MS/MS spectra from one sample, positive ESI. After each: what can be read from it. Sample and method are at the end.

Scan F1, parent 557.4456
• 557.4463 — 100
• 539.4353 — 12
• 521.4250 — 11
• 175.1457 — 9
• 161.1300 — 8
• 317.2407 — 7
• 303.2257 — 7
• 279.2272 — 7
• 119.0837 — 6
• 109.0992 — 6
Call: The ion at 279.2272 would be the monomer if this is a proton-bound dimer. Losses from the precursor: H2O to 539.4353, 2 H2O to 521.4250. It comes off at 6.6 min.

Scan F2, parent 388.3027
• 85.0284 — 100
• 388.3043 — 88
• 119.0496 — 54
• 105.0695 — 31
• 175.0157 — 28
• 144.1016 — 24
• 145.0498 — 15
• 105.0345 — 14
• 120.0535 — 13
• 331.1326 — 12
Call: Unassigned. It comes off at 5.7 min.

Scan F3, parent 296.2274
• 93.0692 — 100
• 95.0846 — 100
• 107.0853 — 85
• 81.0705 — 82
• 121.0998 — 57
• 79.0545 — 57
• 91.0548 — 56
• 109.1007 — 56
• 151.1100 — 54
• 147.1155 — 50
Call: Fragments with one fitting formula: 91.0548 C7H7+, 81.0705 C6H9+, 79.0545 C6H7+. Often a marker: 91.0548 (benzyl or tropylium); isomers are possible. It comes off at 5.9 min.

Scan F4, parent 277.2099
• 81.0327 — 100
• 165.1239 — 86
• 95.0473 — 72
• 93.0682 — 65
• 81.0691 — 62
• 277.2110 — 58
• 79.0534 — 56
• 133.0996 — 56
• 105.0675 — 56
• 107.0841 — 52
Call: Not annotated. It comes off at 6.8 min.

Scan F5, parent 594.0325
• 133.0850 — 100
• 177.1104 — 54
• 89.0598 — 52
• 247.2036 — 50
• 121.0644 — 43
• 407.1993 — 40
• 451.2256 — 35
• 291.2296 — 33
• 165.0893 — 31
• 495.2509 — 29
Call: Fragments with one fitting formula: 89.0598 C4H9O2+. Often a marker: 89.0598 (polyethylene glycol unit); isomers are possible. It comes off at 6.9 min.

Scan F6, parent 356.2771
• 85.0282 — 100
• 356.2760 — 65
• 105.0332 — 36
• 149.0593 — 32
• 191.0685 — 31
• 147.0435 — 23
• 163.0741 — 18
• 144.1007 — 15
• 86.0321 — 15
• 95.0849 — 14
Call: No confident match or formula. It comes off at 5.7 min.

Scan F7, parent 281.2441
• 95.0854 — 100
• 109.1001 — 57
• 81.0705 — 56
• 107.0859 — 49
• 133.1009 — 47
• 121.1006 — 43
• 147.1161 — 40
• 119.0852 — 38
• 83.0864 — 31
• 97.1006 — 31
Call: Fragments with one fitting formula: 81.0705 C6H9+. It comes off at 6.1 min.

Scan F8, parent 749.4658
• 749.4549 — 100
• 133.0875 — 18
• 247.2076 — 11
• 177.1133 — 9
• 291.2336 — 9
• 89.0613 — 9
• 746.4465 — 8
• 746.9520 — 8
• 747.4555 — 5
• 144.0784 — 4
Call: Fragments with one fitting formula: 89.0613 C4H9O2+. Often a marker: 89.0613 (polyethylene glycol unit); isomers are possible. It comes off at 6.9 min.

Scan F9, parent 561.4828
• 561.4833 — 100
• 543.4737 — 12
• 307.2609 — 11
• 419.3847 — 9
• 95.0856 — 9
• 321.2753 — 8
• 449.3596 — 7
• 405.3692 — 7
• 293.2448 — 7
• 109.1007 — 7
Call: Losses from the precursor: H2O to 543.4737. It comes off at 6.9 min.

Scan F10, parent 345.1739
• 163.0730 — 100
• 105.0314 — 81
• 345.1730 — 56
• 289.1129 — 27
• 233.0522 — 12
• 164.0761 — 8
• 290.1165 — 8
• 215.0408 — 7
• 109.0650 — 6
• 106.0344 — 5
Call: Tentative composition C20H25O5+. This spectrum alone may not be enough to confirm it. Much of the strong signal is not assigned to this ion. It comes off at 6.5 min.

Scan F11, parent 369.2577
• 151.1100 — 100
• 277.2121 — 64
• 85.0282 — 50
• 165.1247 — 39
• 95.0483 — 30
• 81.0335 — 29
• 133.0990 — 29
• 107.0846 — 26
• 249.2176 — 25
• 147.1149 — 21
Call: No annotation. It comes off at 6.4 min.

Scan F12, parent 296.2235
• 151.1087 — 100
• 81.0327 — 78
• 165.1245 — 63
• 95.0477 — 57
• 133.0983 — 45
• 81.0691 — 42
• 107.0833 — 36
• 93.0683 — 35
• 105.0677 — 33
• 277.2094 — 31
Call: Composition C17H30NO3+; not identified further. A better scan would help confirm this. Much of the strong signal is not assigned to this ion. It comes off at 6.8 min.

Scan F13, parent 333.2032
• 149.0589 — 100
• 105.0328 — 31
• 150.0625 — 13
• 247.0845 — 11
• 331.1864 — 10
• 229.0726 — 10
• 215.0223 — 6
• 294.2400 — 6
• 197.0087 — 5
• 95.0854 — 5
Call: Tentative composition C18H30NaO4+. Another ion of the same compound would help confirm this. It comes off at 5.9 min.
Peak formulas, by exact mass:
- 149.0589 C7H10NaO2+
- 95.0854 C7H11+

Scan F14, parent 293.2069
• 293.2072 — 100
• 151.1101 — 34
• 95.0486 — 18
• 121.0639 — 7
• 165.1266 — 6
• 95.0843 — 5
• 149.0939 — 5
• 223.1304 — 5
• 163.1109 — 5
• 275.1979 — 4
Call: Losses from the precursor: H2O to 275.1979. It comes off at 6.3 min.

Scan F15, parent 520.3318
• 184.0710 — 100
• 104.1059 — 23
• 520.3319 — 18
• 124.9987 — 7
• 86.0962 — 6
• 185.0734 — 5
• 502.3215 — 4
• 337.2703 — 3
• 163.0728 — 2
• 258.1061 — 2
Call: Tentative composition C24H50NNaO7P+. The selected precursor is its M+2 isotope peak. It comes off at 6.3 min.

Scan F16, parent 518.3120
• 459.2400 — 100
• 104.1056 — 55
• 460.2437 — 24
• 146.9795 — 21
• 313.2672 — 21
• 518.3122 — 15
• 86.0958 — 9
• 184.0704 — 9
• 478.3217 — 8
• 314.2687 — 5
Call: Losses from the precursor: C3H9N to 459.2400. Fragments with one fitting formula: 86.0958 C5H12N+. It comes off at 6.5 min.

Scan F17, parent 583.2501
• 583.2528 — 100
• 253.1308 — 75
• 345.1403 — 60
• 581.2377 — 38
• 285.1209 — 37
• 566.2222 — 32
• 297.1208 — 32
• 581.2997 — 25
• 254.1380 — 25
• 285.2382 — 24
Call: Losses from the precursor: NH3 to 566.2222. Ranked ion formulas (unconfirmed): C27H39N2O12+, score 0.14. It comes off at 5.8 min.

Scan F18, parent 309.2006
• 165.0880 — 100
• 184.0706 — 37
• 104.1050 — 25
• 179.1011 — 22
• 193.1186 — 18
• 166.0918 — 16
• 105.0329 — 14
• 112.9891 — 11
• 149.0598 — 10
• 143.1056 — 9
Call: Unknown. It comes off at 6.5 min.

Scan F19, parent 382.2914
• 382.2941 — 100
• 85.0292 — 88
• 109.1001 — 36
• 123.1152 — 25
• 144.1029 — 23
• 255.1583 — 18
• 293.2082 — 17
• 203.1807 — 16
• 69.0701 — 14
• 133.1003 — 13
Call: Fragments with one fitting formula: 85.0292 C4H5O2+, 69.0701 C5H9+. It comes off at 5.7 min.

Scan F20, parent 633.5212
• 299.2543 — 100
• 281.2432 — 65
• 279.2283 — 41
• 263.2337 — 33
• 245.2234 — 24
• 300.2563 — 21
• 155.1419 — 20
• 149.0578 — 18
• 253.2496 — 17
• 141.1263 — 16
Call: No annotation. It comes off at 6.2 min.

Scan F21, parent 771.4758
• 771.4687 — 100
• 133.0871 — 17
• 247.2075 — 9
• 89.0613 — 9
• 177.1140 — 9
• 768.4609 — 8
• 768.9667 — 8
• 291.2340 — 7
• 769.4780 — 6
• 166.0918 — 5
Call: Fragments with one fitting formula: 89.0613 C4H9O2+. Often a marker: 89.0613 (polyethylene glycol unit); isomers are possible. It comes off at 6.9 min.

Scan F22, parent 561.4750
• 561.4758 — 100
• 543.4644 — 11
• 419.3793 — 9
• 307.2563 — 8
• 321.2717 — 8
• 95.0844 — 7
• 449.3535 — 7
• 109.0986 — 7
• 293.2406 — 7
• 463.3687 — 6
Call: Losses from the precursor: H2O to 543.4644. It comes off at 6.8 min.

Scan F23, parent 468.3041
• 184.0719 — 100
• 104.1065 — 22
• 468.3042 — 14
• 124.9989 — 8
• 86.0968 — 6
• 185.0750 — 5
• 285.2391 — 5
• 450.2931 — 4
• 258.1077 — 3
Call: Fragments with one fitting formula: 104.1065 C5H14NO+, 86.0968 C5H12N+. Often a marker: 104.1065 (choline); isomers are possible. It comes off at 5.9 min.

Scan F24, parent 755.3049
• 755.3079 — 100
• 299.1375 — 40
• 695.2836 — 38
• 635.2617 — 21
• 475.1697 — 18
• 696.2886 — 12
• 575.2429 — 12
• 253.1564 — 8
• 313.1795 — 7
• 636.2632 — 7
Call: Losses from the precursor: C2H4O2 to 695.2836, C6H12O6 to 575.2429. It comes off at 5.6 min.

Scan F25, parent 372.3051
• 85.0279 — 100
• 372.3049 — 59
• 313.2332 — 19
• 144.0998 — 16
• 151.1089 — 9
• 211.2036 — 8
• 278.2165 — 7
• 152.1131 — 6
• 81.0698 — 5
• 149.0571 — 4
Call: Losses from the precursor: C3H9N to 313.2332. Ranked ion formulas (unconfirmed): C21H43NO2P+, score 0.12. It comes off at 6.4 min.

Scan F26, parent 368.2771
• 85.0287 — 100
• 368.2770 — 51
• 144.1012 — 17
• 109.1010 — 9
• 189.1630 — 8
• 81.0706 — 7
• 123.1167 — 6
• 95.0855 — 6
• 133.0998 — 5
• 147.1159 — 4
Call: Fragments with one fitting formula: 85.0287 C4H5O2+, 81.0706 C6H9+. It comes off at 5.7 min.

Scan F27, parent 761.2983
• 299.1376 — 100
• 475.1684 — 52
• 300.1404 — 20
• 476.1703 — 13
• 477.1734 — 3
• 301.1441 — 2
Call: [M+H]+ of C39H44N4O12; a weak lead is Bilirubin glucuronide, C=CC1=C(C)C(=Cc2[nH]c(Cc3[nH]c(C=C4NC(=O)C(C)=C4C=C)c(C)c3CCC(=O)O)c(CCC(=O)OC3OC(C(=O)O)C(O)C(O)C3O)c2C)NC1=O or something close to it. It comes off at 5.6 min.
Candidates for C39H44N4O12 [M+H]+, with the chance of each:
- 0.23 Bilirubin glucuronide, C=CC1=C(C)C(=Cc2[nH]c(Cc3[nH]c(C=C4NC(=O)C(C)=C4C=C)c(C)c3CCC(=O)O)c(CCC(=O)OC3OC(C(=O)O)C(O)C(O)C3O)c2C)NC1=O
- 0.21 mono(glucosyluronic acid)bilirubin, C=CC1=C(C)C(=Cc2[nH]c(Cc3[nH]c(C=C4NC(=O)C(C)=C4C=C)c(C)c3CCC(=O)OC3OC(C(=O)O)C(O)C(O)C3O)c(CCC(=O)O)c2C)NC1=O
- 0.03 C=CC1=C(C)C(=Cc2[nH]c(Cc3[nH]c(C=C4NC(=O)C(C)=C4C=C)c(C)c3CCC(=O)O)c(CCC(=O)OC3C(O)C(O)OC(C(=O)O)C3O)c2C)NC1=O
- 0.03 C=CC1=C(C)C(=Cc2[nH]c(Cc3[nH]c(C=C4NC(=O)C(C)=C4C=C)c(C)c3CCC(=O)O)c(CCC(=O)OC3C(O)OC(C(=O)O)C(O)C3O)c2C)NC1=O
- 0.50 something else

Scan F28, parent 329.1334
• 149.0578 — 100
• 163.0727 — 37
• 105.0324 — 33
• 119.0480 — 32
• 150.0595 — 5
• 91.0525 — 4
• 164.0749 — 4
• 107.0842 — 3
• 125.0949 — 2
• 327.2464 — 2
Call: Ranked ion formulas (unconfirmed): C12H22N2NaO7+, score 0.17. It comes off at 6.4 min.

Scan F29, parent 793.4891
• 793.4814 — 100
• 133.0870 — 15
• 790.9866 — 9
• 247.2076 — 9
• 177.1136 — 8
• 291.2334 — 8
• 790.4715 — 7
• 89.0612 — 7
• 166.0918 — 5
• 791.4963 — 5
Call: Fragments with one fitting formula: 89.0612 C4H9O2+. Often a marker: 89.0612 (polyethylene glycol unit); isomers are possible. It comes off at 6.9 min.

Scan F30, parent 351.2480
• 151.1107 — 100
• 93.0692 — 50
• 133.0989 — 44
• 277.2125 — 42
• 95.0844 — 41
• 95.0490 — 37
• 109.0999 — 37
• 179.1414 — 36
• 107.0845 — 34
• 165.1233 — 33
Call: Fragments with one fitting formula: 165.1233 C6H17N2O3+. It comes off at 6.3 min.

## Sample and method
Source: Homo sapiens
MS platform: maXis
Preparation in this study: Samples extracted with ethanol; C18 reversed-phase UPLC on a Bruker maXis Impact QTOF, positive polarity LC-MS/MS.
Run details: clinical group: healthy late preterm infant; material: feces; method: C18 RP-UPLC maXis Impact positive mode
